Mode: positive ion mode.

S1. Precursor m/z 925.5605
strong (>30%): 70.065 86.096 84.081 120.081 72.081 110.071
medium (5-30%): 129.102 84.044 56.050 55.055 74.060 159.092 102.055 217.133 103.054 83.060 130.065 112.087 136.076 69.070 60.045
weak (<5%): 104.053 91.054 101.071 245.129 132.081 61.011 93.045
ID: By mass alone: 159.092 C10H11N2+, 136.076 C8H10NO+, 130.065 C9H8N+, 112.087 C5H10N3+, 110.071 C5H8N3+, 103.054 C8H7+, 102.055 C4H8NO2+, 86.096 C5H12N+, 84.081 C5H10N+, 84.044 C4H6NO+, 83.060 C4H7N2+, 74.060 C3H8NO+, 72.081 C4H10N+, 70.065 C4H8N+, 69.070 C5H9+, 60.045 C2H6NO+, 56.050 C3H6N+, 55.055 C4H7+. Observed at 4.9 min.

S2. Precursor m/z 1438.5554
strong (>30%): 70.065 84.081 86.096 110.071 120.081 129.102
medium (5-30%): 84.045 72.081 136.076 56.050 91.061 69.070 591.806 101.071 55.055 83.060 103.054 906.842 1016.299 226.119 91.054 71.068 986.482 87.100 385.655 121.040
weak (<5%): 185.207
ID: By mass alone: 136.076 C8H10NO+, 110.071 C5H8N3+, 103.054 C8H7+, 101.071 C4H9N2O+, 91.054 C7H7+, 86.096 C5H12N+, 84.081 C5H10N+, 84.045 C4H6NO+, 83.060 C4H7N2+, 72.081 C4H10N+, 70.065 C4H8N+, 69.070 C5H9+, 56.050 C3H6N+, 55.055 C4H7+. Observed at 4.9 min.

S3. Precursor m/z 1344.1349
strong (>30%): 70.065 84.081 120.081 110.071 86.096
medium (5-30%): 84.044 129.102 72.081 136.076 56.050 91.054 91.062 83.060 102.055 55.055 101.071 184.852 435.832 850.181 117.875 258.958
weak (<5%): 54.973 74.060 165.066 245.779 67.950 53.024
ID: By mass alone: 136.076 C8H10NO+, 110.071 C5H8N3+, 102.055 C4H8NO2+, 101.071 C4H9N2O+, 91.054 C7H7+, 86.096 C5H12N+, 84.081 C5H10N+, 84.044 C4H6NO+, 83.060 C4H7N2+, 72.081 C4H10N+, 70.065 C4H8N+, 56.050 C3H6N+, 55.055 C4H7+. Observed at 4.9 min.

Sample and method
Species: Mus musculus
MS platform: Q Exactive
Study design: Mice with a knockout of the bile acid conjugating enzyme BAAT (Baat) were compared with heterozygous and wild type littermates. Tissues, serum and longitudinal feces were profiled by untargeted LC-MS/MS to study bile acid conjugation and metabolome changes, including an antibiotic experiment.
This injection: extract: 70% methanol; material: liver
Project: BAAT knockout mouse metabolome
Tags: Mouse, bile acid, BAAT
